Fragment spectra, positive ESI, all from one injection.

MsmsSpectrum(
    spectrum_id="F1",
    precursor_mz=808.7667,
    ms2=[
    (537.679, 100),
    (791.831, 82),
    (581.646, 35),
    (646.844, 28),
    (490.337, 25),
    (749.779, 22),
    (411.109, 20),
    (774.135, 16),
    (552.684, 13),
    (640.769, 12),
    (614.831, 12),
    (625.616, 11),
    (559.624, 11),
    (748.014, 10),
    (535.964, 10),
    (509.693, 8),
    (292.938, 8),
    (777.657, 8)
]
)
Best ion formula, uncertain: C51H100NO5+. The selected precursor is its M+2 isotope peak. RT 4228 s.

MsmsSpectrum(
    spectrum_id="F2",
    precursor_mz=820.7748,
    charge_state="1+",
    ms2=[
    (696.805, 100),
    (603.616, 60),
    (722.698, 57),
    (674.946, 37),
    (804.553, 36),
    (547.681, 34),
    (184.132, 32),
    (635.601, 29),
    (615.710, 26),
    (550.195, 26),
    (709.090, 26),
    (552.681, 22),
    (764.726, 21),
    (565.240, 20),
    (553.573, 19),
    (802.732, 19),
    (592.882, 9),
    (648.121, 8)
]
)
Best ion formula, uncertain: C52H102NO5+. RT 4254 s.

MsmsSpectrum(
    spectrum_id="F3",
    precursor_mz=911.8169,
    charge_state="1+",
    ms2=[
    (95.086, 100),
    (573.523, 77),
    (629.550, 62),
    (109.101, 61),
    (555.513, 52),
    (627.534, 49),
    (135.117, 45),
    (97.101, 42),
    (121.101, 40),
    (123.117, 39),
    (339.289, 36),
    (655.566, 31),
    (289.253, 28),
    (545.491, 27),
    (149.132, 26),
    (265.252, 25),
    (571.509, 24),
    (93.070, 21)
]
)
By mass alone: 149.132 C11H17+, 135.117 C10H15+, 123.117 C9H15+, 121.101 C9H13+, 109.101 C8H13+, 97.101 C7H13+, 95.086 C7H11+, 93.070 C7H9+. RT 4256 s.

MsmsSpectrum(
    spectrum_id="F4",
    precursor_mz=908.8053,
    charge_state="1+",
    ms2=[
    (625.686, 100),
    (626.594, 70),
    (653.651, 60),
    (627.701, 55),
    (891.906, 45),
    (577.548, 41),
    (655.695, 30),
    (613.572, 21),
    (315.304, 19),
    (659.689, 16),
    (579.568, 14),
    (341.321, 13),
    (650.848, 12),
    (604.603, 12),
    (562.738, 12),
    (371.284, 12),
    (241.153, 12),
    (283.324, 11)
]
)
Best ion formula, uncertain: C59H106NO5+. This scan alone may not settle the call. RT 4231 s.

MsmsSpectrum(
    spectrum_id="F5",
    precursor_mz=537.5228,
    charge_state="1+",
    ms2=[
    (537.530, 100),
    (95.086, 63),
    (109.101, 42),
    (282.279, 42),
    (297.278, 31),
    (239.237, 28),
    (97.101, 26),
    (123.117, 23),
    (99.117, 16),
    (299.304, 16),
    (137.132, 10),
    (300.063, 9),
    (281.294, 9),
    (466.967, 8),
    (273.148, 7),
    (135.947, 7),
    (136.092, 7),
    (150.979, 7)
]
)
By mass alone: 137.132 C10H17+, 123.117 C9H15+, 109.101 C8H13+, 99.117 C7H15+, 97.101 C7H13+, 95.086 C7H11+. RT 4251 s.

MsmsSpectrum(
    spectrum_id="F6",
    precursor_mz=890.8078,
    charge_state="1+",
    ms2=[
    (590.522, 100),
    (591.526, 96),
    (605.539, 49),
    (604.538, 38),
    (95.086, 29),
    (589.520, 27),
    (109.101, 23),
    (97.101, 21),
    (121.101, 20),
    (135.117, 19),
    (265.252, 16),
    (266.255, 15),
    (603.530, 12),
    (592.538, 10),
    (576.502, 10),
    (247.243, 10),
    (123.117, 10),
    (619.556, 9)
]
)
Composition C56H106NO6+; not identified further. The selected precursor is its M+2 isotope peak. RT 4221 s.

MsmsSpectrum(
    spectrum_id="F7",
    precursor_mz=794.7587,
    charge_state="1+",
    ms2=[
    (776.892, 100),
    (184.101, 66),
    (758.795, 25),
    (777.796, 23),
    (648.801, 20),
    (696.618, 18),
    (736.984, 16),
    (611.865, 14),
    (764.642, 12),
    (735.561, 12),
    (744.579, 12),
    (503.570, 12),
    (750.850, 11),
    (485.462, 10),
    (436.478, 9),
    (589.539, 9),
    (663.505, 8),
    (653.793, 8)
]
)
Best ion formula, uncertain: C50H100NO5+. This scan alone may not settle the call. RT 4249 s.

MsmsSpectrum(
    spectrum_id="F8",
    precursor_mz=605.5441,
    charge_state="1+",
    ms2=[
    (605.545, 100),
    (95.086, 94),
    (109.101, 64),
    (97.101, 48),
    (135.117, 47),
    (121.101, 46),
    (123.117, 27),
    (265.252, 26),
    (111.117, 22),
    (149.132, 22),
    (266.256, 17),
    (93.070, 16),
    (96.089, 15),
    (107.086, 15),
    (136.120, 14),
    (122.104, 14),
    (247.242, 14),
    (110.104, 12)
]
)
By mass alone: 149.132 C11H17+, 135.117 C10H15+, 123.117 C9H15+, 121.101 C9H13+, 111.117 C8H15+, 109.101 C8H13+, 107.086 C8H11+, 97.101 C7H13+, 95.086 C7H11+, 93.070 C7H9+. RT 4247 s.

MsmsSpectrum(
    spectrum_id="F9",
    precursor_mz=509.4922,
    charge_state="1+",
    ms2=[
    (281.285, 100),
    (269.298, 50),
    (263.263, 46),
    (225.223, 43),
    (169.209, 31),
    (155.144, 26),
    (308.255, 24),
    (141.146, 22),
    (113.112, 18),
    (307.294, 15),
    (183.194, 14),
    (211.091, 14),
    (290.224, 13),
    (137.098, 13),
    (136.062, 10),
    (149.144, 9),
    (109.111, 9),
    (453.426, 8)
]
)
Best ion formula, uncertain: C33H65O3+. RT 4222 s.

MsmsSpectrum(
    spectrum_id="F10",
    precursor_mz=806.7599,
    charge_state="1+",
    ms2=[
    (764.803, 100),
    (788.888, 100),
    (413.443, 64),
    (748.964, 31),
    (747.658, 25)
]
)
Best ion formula, uncertain: C51H100NO5+. RT 4224 s.

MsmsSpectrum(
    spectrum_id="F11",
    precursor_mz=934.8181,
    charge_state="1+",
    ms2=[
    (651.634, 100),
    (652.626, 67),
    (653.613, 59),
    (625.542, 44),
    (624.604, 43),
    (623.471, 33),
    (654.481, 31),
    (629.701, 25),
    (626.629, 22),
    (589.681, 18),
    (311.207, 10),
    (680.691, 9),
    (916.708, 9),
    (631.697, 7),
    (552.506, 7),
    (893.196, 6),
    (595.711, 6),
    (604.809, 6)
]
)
Best ion formula, uncertain: C61H108NO5+. This scan alone may not settle the call. RT 4249 s.
Peak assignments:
- m/z 680.691 C44H90NO3+
- m/z 653.613 C44H79NO2+•
- m/z 652.626 C41H82NO4+
- m/z 651.634 C45H81NO+•
- m/z 625.542 C41H71NO3+•

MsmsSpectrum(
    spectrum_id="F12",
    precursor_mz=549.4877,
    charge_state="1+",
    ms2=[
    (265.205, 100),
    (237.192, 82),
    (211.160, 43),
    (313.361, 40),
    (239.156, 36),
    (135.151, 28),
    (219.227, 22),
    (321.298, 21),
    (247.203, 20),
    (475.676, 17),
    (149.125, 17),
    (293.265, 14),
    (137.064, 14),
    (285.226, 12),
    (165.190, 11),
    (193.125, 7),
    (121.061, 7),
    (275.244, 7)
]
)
Composition C35H65O4+; not identified further. This scan alone may not settle the call. RT 4258 s.

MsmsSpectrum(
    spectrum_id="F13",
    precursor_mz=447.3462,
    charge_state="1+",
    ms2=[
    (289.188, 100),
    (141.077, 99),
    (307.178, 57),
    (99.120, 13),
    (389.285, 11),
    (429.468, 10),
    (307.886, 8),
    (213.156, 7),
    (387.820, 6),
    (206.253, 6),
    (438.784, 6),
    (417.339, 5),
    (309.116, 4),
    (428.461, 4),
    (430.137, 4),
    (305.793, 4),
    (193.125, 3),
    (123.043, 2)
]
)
Best ion formula, uncertain: C28H47O4+. This scan alone may not settle the call. Some main peaks are unassigned, so the spectrum may be mixed. RT 4259 s.

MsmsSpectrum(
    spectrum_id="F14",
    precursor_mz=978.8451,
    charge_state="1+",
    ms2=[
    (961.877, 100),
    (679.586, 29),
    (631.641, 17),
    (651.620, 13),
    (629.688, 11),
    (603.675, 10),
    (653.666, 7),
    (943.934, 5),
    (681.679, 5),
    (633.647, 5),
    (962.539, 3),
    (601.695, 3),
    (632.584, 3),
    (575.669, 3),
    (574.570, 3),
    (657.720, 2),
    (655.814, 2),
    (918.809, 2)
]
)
Best ion formula, uncertain: C63H112NO6+. Some main peaks are unassigned, so the spectrum may be mixed. RT 4234 s.

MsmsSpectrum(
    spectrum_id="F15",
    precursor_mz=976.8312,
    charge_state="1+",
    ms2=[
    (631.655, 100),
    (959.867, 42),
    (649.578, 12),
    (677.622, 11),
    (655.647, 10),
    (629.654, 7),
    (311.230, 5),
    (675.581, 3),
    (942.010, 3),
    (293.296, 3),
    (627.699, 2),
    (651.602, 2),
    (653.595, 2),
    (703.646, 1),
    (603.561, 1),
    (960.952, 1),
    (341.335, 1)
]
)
Best ion formula, uncertain: C63H110NO6+. RT 4225 s.

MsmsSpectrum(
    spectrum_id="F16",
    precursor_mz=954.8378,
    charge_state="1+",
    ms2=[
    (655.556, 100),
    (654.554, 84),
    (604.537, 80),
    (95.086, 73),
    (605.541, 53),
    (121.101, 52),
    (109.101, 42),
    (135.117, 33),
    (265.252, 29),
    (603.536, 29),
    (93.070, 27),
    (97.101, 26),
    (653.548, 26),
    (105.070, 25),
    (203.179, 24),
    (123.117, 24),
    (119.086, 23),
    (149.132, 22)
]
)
Composition C61H110NO6+; not identified further. The selected precursor is its M+2 isotope peak. RT 4226 s.

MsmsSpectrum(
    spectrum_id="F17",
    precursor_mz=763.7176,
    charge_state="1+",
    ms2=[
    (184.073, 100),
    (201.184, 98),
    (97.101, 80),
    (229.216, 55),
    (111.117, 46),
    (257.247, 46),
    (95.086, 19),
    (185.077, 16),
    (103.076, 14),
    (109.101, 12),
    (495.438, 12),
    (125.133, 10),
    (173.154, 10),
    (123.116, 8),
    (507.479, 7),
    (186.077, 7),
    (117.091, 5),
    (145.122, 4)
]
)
By mass alone: 173.154 C10H21O2+, 125.133 C9H17+, 123.116 C9H15+, 111.117 C8H15+, 109.101 C8H13+, 103.076 C5H11O2+, 97.101 C7H13+, 95.086 C7H11+. RT 4227 s.

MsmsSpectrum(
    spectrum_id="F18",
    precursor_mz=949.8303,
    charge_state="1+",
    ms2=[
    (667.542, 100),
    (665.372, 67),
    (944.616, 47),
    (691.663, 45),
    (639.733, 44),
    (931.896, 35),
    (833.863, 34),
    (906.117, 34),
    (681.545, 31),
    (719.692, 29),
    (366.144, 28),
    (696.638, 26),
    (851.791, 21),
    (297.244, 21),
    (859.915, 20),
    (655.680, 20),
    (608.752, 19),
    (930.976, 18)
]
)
Best ion formula, uncertain: C61H109N2O5+. Another ion of the same compound would help confirm this. RT 4255 s.

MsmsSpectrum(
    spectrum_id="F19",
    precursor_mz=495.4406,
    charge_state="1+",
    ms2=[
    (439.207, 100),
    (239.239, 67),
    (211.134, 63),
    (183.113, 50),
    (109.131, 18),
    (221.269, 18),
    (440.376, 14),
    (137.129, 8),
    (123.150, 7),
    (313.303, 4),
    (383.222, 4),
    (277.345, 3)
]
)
Composition C31H59O4+; not identified further. This scan alone may not settle the call. RT 4225 s.

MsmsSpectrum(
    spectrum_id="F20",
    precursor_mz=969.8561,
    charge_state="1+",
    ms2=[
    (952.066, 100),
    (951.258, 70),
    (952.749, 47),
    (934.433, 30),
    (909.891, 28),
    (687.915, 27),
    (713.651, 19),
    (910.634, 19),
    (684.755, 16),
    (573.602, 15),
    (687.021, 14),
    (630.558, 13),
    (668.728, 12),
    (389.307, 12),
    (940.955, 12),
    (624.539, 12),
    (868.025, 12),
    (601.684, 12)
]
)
Best ion formula, uncertain: C61H113N2O6+. Another ion of the same compound would help confirm this. RT 4253 s.

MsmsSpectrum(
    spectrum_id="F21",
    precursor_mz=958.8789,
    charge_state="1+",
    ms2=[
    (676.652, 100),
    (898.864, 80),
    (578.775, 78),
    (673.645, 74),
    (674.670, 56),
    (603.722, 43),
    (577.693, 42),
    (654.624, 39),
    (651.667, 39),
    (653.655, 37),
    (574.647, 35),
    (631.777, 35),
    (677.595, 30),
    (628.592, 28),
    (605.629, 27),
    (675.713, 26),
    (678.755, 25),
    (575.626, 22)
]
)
Best ion formula, uncertain: C61H116NO6+. RT 4243 s.

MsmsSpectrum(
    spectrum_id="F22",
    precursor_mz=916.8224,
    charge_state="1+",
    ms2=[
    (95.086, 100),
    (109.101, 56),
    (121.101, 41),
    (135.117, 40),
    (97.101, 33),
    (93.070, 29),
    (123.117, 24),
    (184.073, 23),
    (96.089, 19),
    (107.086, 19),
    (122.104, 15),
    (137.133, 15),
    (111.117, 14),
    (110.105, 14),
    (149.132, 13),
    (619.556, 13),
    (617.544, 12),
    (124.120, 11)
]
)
Best ion formula, uncertain: C58H108NO6+. RT 4231 s.

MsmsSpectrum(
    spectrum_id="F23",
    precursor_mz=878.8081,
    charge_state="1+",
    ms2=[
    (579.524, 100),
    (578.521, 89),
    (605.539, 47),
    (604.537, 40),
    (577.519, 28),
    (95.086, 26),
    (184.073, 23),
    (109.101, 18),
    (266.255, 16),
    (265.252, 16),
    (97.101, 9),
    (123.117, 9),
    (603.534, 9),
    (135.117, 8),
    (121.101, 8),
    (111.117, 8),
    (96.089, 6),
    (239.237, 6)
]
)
Composition C55H106NO6+; not identified further. The selected precursor is its M+2 isotope peak. RT 4233 s.

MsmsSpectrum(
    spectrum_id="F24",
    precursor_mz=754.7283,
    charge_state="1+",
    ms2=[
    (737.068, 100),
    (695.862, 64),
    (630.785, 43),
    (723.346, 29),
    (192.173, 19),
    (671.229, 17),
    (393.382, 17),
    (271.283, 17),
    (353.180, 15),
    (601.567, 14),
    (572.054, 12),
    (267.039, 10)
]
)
Best ion formula, uncertain: C47H96NO5+. This scan alone may not settle the call. RT 4230 s.

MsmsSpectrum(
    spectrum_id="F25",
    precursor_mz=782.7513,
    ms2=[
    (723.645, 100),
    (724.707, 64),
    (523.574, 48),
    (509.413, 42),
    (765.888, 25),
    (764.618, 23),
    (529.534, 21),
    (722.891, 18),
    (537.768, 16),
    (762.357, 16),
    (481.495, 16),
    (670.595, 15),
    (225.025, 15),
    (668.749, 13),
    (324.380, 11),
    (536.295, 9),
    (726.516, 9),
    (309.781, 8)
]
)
Best ion formula, uncertain: C49H98NO5+. The selected precursor is its M+2 isotope peak. RT 4224 s.

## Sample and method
Sample origin: Homo sapiens
Mass spectrometer: LTQ Orbitrap Velos
Preparation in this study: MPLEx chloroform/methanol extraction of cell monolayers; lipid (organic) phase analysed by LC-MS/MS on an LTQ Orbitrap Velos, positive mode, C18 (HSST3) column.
Sample metadata: time: 24 h; strain: Calu-3; treatment: pandemic H1N1 influenza virus (Cal04); extract: MPLEx chloroform/methanol, organic phase (lipids); method: lipidomics LC-MS/MS, positive mode, C18 column, LTQ Orbitrap Velos; material: cultured lung cells, lipid extract
Study: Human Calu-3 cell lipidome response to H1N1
Tags: omics, lipidomics, H7N9
